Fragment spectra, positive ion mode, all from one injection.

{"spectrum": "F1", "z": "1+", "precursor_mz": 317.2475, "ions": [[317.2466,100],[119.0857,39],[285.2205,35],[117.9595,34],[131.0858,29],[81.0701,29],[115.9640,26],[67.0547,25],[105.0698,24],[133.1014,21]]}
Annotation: Tentatively the lipid FA 20:4;O methyl ester (C21H34O3, [M+H-H2O]+). Confidence 0.52. Elutes at 7.9 min.
Annotated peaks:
- 67.0547 C5H7+
- 81.0701 C6H9+
- 105.0698 C8H9+
- 119.0857 C9H11+
- 131.0858 C10H11+
- 133.1014 C10H13+
- 285.2205 C20H29O+ (loss of CH4O)
- 317.2466 precursor

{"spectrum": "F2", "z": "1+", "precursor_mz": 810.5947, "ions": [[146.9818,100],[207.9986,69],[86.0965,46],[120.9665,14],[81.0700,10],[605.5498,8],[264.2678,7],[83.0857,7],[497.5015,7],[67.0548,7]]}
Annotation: Fragments with one fitting formula: 86.0965 C5H12N+, 83.0857 C6H11+, 81.0700 C6H9+, 67.0548 C5H7+. No formula scored well. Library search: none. Elutes at 11.8 min.

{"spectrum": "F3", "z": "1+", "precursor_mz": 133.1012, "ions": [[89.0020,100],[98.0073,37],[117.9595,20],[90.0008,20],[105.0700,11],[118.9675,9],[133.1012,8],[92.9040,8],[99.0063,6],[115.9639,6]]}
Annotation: Best ion formula, uncertain: C10H13+. Much of the strong signal is not assigned to this ion. Elutes at 7.6 min.

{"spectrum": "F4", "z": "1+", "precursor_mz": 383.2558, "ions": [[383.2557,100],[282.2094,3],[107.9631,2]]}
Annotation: The ion is C23H36NaO3+. Another ion of the same compound would help confirm this. Elutes at 7.4 min.

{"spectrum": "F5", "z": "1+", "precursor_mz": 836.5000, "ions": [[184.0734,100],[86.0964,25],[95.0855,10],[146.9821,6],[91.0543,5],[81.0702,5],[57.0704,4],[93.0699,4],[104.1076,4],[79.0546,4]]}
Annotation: Fragments with one fitting formula: 95.0855 C7H11+, 91.0543 C7H7+, 86.0964 C5H12N+. No formula scored well. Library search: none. Elutes at 7.0 min.

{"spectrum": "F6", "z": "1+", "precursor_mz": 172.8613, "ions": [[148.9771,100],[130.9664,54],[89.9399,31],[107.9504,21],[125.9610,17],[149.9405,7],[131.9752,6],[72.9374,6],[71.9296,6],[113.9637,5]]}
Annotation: Likely inorganic or metal-containing ion. Confidence 0.80. Elutes at 12.2 min.

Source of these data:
Organism or sample type: Mus musculus
Instrument: Q Exactive
Preparation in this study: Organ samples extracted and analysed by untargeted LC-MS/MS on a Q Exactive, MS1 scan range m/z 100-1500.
Material: heart
Sex: female
Title: ABX 3D Mouse Plates 22-28
